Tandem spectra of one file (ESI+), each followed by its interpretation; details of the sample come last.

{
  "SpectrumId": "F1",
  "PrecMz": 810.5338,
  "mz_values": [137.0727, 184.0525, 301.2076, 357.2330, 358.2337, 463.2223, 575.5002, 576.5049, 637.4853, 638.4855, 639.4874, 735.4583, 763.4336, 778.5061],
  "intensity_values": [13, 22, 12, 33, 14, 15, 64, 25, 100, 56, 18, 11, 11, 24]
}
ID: Losses from the precursor: CH4O to 778.5061. No formula scored well. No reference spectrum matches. Retention time: 6.7 min.

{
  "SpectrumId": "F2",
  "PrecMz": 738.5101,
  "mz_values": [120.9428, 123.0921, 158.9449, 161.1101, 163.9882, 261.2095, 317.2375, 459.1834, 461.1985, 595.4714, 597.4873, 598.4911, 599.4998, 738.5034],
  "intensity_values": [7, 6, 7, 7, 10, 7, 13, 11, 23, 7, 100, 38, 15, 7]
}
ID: A weak lead: PE 34:2, C39H74NO8P, [M+Na]+. Another ion of the same compound would help confirm this. Retention time: 9.2 min.
Peak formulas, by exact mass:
  m/z 158.9449 C2HNaO5P+
  m/z 599.4998 C37H68NaO4+
  m/z 738.5034 precursor

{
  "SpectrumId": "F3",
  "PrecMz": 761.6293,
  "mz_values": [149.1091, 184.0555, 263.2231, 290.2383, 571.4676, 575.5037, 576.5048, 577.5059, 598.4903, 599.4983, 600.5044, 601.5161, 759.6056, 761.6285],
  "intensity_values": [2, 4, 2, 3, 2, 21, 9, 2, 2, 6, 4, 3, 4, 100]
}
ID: No formula scored well. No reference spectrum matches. Retention time: 6.4 min.

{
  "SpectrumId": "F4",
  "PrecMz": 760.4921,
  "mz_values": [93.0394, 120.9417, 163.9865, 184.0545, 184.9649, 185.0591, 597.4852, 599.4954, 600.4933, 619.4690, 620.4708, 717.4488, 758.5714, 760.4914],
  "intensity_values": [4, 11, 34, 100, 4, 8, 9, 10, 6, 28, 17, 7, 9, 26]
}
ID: Best ion formula, uncertain: C41H72NNaO8P+. Another ion of the same compound would help confirm this. Retention time: 7.7 min.

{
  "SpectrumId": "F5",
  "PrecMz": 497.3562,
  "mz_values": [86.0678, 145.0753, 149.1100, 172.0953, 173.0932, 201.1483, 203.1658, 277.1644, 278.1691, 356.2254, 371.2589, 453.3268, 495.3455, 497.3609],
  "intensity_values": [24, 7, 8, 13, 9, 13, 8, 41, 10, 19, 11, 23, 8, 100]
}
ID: Small ions: 145.0753 C9H9N2+. No formula scored well. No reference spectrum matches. Retention time: 6.5 min.

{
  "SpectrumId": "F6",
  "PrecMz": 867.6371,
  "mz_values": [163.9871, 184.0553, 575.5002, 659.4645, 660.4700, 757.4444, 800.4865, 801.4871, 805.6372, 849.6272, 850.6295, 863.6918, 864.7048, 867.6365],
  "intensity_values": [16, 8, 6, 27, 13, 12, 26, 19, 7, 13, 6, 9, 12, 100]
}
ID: Losses from the precursor: H2O to 849.6272. No formula scored well. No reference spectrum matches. Retention time: 6.7 min.

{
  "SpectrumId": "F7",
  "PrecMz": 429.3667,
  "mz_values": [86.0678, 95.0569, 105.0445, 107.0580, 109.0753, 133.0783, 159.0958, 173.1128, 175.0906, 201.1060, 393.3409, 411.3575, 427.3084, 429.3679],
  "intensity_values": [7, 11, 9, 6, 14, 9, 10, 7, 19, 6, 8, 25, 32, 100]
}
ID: Small ions: 109.0753 C6H9N2+, 105.0445 C6H5N2+. No formula scored well. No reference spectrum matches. Retention time: 7.0 min.

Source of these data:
Organism or sample type: Gymnopilus sapineus
Mass spectrometer: impact HD
Extract: methanol
Material: mushroom fruiting body tissue
Setting: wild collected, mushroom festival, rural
Title: Mount Pisgah Mushrooms 2019 Samples
MassIVE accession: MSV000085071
